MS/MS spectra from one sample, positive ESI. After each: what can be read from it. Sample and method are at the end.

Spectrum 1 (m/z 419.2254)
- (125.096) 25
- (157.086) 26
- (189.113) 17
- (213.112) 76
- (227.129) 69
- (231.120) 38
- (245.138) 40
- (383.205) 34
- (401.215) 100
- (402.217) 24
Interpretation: Ion formula probably C20H35O9+. RT = 4.0 min.
Annotated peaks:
  125.096 C8H13O+
  157.086 C8H13O3+
  213.112 C11H17O4+
  245.138 C12H21O5+
  383.205 C20H31O7+ loss of 2 H2O
  401.215 C20H33O8+ loss of H2O

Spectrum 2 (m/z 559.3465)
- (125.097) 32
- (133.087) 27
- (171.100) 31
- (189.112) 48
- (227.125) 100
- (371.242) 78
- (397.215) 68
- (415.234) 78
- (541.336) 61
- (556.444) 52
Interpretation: Precursor loses H2O to 541.336. RT = 6.2 min

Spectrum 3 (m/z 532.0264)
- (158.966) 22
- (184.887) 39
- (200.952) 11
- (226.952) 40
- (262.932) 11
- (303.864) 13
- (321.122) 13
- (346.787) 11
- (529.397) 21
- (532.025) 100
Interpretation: Likely inorganic or metal-containing ion. RT = 8.6 min

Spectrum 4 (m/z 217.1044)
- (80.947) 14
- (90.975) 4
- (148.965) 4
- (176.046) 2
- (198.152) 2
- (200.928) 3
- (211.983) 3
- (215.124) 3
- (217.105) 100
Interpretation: Likely inorganic or metal-containing ion. A better scan would help confirm this. RT = 9.2 min

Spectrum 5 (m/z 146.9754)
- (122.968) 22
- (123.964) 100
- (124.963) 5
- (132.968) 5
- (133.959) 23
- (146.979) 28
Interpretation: Likely inorganic or metal-containing ion. RT = 9.3 min

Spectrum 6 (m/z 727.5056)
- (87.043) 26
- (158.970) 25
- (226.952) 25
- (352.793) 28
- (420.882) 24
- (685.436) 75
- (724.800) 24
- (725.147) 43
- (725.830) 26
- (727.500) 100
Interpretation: Low-mass fragments fit 87.043 C4H7O2+. RT = 9.4 min

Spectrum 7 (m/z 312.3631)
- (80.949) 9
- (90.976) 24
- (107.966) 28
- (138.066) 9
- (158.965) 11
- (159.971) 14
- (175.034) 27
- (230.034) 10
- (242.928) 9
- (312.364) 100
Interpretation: Unassigned. RT = 10.9 min

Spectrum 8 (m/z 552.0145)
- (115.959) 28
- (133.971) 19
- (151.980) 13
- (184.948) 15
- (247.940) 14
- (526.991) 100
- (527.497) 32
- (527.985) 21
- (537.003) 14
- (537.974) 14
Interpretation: Likely inorganic or metal-containing ion. RT = 11.7 min

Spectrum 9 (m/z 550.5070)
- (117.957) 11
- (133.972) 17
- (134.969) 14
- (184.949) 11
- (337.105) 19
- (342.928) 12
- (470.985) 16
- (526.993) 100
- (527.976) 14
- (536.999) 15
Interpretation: Likely inorganic or metal-containing ion. RT = 11.9 min

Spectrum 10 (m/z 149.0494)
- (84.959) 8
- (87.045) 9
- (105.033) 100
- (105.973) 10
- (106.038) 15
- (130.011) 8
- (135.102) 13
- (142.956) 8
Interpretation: Low-mass fragments fit 87.045 C4H7O2+. RT = 13.0 min

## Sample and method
Organism or sample type: Homo sapiens
Instrument: maXis
Study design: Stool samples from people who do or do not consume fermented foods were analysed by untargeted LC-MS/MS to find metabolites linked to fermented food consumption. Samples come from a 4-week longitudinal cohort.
Sample: material: feces
Data set: Danone fermentation study
Accession: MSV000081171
